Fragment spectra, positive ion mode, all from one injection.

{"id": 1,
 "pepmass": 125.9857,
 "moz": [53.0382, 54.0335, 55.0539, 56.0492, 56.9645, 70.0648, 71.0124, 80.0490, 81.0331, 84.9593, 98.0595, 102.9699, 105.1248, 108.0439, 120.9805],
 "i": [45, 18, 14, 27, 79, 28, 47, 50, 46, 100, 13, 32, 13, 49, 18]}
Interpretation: Not annotated. The spectrum may be mixed. tR 8.5 min. Energy setting: 35.

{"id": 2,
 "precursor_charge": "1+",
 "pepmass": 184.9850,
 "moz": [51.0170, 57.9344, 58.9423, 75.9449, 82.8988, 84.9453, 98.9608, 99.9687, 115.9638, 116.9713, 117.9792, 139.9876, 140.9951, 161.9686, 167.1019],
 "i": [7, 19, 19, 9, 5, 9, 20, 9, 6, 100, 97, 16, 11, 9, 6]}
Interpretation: Reads as inorganic or metal-containing ion. (p = 0.80). tR 8.5 min. Energy setting: 35.

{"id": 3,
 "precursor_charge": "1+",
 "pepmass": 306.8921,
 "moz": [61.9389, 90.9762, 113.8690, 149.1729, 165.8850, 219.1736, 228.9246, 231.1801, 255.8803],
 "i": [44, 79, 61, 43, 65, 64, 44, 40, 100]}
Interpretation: Reads as inorganic or metal-containing ion. (p = 0.80). tR 8.6 min. Energy setting: 35.

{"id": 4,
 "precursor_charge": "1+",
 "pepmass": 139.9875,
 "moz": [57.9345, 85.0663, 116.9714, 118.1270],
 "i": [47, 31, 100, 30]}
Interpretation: Reads as inorganic or metal-containing ion. (p = 0.65). tR 8.6 min. Energy setting: 35.

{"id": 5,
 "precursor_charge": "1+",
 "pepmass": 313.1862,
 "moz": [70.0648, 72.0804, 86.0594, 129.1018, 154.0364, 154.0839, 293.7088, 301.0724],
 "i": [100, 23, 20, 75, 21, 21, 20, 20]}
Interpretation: Likely formula C14H24N4O4 ([M+H]+, ion C14H25N4O4+). (p = 0.89). tR 8.6 min. Energy setting: 35.
Assigned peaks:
70.0648 C4H8N+
72.0804 C4H10N+
86.0594 C4H8NO+
129.1018 C6H13N2O+
154.0364 C6H6N2O3+•
154.0839 C6H10N4O+•

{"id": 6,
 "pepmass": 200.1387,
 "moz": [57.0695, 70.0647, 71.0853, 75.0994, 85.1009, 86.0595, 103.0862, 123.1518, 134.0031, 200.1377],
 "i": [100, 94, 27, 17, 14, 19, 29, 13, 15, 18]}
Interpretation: Likely formula C9H17N3O2 ([M+H]+, ion C9H18N3O2+). (p = 0.86) The spectrum may be mixed. tR 8.6 min. Energy setting: 35.
Assigned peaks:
57.0695 C4H9+
70.0647 C4H8N+
71.0853 C5H11+
85.1009 C6H13+
86.0595 C4H8NO+
103.0862 C4H11N2O+ loss of C5H7NO
200.1377 precursor
Possible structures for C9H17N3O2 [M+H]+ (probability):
N-(4-amino-4-oxobutyl)pyrrolidine-2-carboxamide, NC(=O)CCCNC(=O)C1CCCN1: 19%
2-amino-N-(4-amino-4-oxobutyl)pent-4-enamide, C=CCC(N)C(=O)NCCCC(N)=O: 4%
not listed: 77%

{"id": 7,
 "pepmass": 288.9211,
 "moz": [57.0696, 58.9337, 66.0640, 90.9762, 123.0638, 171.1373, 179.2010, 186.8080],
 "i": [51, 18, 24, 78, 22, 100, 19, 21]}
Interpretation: Unassigned. tR 8.6 min. Energy setting: 35.

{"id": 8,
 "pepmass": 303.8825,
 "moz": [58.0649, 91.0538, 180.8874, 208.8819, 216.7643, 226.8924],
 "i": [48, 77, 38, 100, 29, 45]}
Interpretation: Reads as inorganic or metal-containing ion. (p = 0.80) The spectrum may be mixed. tR 8.6 min. Energy setting: 35.

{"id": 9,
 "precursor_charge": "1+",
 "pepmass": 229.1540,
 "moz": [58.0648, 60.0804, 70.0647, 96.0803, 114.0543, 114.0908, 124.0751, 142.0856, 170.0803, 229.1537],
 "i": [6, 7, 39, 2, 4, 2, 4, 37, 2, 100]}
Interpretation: Likely Tmap, CC(C(=O)N1CCCC1C(=O)[O-])[N+](C)(C)C (C11H21N2O3, [M]+). (p = 0.70). tR 8.6 min. Energy setting: 35.
Assigned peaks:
58.0648 C3H8N+
60.0804 C3H10N+ protonated trimethylamine
70.0647 C4H8N+ pyrrolinium (proline/pyrrolidine immonium)
96.0803 C6H10N+
114.0543 C5H8NO2+
114.0908 C6H12NO+
124.0751 C7H10NO+
142.0856 C7H12NO2+ loss of C4H9NO
170.0803 C8H12NO3+ loss of C3H9N
229.1537 precursor
Possible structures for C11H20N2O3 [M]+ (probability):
Tmap, CC(C(=O)N1CCCC1C(=O)[O-])[N+](C)(C)C: 70%
not listed: 30%

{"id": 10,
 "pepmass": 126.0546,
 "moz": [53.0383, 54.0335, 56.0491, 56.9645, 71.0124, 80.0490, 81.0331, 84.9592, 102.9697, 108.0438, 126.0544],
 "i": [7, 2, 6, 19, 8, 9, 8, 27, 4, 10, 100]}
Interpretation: Likely formula C6H7NO2 ([M+H]+, ion C6H8NO2+). tR 8.6 min. Energy setting: 35.

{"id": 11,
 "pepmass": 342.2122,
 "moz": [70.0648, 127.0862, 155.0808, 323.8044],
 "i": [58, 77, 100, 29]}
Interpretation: Best ion formula, uncertain: C15H28N5O4+. (p = 0.82). tR 8.6 min. Energy setting: 35.
Assigned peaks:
70.0648 C4H8N+
127.0862 C6H11N2O+
155.0808 C7H11N2O2+

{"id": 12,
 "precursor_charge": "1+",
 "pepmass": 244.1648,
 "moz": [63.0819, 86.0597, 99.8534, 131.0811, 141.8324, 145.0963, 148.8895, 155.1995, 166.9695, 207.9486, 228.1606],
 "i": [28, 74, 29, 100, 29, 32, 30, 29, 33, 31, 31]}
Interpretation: The ion is C11H22N3O3+. A better scan would help confirm this. tR 8.6 min. Energy setting: 35.

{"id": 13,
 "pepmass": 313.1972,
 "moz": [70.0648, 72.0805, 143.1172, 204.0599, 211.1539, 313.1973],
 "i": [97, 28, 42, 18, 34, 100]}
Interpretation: Unassigned. tR 8.6 min. Energy setting: 35.

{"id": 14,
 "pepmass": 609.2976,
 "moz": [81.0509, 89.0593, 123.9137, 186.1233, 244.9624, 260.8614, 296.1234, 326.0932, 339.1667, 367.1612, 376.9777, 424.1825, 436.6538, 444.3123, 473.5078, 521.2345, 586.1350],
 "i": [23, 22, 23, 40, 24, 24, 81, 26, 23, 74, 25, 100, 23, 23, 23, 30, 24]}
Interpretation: Best ion formula, uncertain: C26H41N8O9+. A better scan would help confirm this. (p = 0.70). tR 8.6 min. Energy setting: 35.
Assigned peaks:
89.0593 C4H9O2+
186.1233 C8H16N3O2+
326.0932 C8H16N5O9+
339.1667 C16H19N8O+
424.1825 C20H28N2O8+•

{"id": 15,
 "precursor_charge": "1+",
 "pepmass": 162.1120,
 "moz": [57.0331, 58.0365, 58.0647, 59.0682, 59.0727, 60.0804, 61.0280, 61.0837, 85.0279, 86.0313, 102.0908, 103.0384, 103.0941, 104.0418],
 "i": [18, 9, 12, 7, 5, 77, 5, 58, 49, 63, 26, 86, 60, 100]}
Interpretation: The ion is C7H16NO3+. Much of the strong signal is not assigned to this ion. tR 8.6 min. Energy setting: 35.

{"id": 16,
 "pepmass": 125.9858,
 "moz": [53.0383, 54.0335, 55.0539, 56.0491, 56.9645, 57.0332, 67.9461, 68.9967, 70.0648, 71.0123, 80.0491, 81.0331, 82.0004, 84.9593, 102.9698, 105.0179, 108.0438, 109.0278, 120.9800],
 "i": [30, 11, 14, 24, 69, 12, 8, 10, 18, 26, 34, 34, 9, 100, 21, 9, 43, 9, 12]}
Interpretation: Unassigned. The spectrum may be mixed. tR 8.6 min. Energy setting: 35.

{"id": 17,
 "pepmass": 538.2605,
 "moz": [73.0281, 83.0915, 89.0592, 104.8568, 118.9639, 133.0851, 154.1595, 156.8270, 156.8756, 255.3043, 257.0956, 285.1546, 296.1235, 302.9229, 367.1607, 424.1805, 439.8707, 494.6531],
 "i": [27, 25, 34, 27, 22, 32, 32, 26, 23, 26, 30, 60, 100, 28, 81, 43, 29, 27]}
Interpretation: No annotation. tR 8.6 min. Energy setting: 35.

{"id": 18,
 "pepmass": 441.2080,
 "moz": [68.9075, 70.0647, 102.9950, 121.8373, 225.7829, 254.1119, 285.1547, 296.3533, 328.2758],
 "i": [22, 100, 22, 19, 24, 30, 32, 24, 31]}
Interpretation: Best ion formula, uncertain: C18H29N6O7+. This ion alone may not settle the call. (p = 0.55). tR 8.6 min. Energy setting: 35.
Assigned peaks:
70.0647 C4H8N+
254.1119 C11H16N3O4+
285.1547 C12H21N4O4+

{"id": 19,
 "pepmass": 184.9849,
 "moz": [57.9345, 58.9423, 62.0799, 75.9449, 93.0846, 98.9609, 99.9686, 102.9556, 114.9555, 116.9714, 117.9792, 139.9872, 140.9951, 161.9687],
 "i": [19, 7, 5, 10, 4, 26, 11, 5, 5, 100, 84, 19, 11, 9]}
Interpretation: Reads as inorganic or metal-containing ion. (p = 0.80). tR 8.6 min. Energy setting: 35.

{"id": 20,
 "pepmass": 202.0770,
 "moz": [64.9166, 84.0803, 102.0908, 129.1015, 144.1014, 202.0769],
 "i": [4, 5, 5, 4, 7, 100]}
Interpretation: Best ion formula, uncertain: C2H12N5O6+. May be an in-source fragment. tR 8.6 min. Energy setting: 35.

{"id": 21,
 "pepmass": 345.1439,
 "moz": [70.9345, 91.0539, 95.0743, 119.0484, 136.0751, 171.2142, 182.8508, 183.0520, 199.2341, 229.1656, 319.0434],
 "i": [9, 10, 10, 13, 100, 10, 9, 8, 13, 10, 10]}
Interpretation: [M+H]+ of C18H20N2O5; a weak lead is Tyr-Tyr, NC(Cc1ccc(O)cc1)C(=O)NC(Cc1ccc(O)cc1)C(=O)O or something close to it. A better scan would help confirm this. (p = 0.53). tR 8.6 min. Energy setting: 35.
Assigned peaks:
91.0539 C7H7+
119.0484 C8H7O+
136.0751 C8H10NO+
Possible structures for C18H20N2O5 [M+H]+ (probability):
Tyr-Tyr, NC(Cc1ccc(O)cc1)C(=O)NC(Cc1ccc(O)cc1)C(=O)O: 53%
not listed: 47%

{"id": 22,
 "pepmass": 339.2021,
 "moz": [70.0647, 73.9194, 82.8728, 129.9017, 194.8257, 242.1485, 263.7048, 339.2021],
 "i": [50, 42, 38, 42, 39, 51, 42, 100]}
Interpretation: The ion is C16H27N4O4+. A better scan would help confirm this. Much of the strong signal is not assigned to this ion. tR 8.6 min. Energy setting: 35.

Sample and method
Acquired on: Obitrap ID-X Tribrid
Run type: pooled QC
Method: HILIC, positive ESI, metabolomics
Sample: material: Bone
Data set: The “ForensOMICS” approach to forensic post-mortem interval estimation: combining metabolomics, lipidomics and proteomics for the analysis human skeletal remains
